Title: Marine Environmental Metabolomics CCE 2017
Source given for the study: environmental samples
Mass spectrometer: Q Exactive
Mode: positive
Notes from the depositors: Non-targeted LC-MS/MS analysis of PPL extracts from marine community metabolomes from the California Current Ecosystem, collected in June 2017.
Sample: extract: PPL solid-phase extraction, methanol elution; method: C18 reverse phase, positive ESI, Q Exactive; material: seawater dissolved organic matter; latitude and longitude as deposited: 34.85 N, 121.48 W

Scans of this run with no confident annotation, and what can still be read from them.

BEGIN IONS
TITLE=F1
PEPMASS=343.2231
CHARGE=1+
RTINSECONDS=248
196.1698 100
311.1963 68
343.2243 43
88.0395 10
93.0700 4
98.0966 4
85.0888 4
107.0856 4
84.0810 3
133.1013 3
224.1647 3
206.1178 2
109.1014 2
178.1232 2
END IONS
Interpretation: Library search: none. No confident formula. Small ions: 88.0395 C3H6NO2+.

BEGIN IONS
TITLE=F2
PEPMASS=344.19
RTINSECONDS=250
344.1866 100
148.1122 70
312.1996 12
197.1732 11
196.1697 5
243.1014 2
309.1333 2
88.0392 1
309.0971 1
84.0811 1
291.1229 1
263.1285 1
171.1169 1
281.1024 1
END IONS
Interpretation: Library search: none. No confident formula. Small ions: 148.1122 C10H14N+.

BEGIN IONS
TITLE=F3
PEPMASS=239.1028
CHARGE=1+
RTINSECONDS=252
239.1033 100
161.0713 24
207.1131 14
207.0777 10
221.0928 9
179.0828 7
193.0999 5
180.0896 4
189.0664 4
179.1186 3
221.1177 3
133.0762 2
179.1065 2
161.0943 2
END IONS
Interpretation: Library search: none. No confident formula. Small ions: 133.0762 C8H9N2+.

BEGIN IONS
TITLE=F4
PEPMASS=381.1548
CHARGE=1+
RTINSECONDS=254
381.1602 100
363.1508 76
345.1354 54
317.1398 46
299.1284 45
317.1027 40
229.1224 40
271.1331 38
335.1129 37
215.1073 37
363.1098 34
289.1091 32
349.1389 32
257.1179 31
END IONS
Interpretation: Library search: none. No confident formula.

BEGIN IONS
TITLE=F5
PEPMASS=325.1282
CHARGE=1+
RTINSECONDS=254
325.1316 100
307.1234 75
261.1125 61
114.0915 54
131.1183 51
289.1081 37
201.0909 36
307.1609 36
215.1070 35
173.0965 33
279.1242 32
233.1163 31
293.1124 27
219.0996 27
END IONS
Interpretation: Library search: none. No confident formula. Small ions: 131.1183 C6H15N2O+, 114.0915 C6H12NO+.

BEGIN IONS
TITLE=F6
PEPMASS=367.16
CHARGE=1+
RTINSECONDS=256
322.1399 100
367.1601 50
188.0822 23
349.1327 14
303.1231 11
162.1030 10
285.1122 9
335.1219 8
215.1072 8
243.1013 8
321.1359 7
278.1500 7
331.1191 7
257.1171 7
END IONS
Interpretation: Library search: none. No confident formula. Small ions: 162.1030 C9H12N3+.

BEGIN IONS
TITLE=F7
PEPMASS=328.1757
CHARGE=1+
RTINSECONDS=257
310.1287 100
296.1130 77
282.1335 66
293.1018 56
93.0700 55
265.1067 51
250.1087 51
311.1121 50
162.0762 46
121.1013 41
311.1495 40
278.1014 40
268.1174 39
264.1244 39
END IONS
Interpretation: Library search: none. No confident formula. Small ions: 162.0762 C6H12NO4+, 121.1013 C9H13+, 93.0700 C7H9+.

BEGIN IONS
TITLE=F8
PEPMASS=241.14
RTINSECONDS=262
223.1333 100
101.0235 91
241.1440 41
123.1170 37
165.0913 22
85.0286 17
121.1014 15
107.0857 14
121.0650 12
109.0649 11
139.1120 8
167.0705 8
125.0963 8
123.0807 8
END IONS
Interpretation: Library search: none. No confident formula.

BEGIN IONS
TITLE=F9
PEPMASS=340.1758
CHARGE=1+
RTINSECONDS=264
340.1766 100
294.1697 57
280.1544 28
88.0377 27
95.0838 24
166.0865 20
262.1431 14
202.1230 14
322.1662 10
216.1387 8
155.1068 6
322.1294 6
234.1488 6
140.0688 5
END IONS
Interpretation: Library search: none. No confident formula. Small ions: 166.0865 C9H12NO2+, 155.1068 C9H15O2+.

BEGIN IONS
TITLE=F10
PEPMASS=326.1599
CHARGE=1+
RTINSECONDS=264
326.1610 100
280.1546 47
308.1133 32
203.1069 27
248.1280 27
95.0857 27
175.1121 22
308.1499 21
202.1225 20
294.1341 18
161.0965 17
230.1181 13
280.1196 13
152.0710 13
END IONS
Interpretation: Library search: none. No confident formula. Small ions: 152.0710 C8H10NO2+, 95.0857 C7H11+.

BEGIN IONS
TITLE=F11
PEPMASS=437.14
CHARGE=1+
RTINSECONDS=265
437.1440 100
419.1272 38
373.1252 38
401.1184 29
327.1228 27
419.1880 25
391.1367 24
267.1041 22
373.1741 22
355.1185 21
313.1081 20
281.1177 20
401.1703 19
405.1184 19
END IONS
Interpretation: Reads as metal adduct ion.

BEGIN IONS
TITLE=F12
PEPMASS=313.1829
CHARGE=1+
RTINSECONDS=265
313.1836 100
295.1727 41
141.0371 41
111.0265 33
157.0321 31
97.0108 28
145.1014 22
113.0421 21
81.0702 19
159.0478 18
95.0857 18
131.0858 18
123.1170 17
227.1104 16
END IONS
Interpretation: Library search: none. No confident formula. Small ions: 123.1170 C9H15+, 95.0857 C7H11+, 81.0702 C6H9+.

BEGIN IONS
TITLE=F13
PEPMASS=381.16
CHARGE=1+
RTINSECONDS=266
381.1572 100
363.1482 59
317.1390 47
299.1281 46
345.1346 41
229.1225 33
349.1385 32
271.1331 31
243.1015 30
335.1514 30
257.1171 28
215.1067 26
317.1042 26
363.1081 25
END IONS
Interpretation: Likely calcium adduct ion: CaC13H31N3O5S+.

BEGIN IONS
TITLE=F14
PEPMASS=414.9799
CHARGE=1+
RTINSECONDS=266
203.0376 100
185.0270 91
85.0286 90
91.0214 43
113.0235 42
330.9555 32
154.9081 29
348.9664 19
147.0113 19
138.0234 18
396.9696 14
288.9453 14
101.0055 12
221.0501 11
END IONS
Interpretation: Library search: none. No confident formula. Small ions: 113.0235 C5H5O3+, 85.0286 C4H5O2+.

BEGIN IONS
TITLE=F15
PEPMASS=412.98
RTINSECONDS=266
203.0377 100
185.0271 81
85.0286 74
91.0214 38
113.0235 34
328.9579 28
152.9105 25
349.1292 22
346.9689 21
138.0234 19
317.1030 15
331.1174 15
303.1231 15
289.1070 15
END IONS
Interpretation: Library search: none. No confident formula. Small ions: 113.0235 C5H5O3+, 85.0286 C4H5O2+.
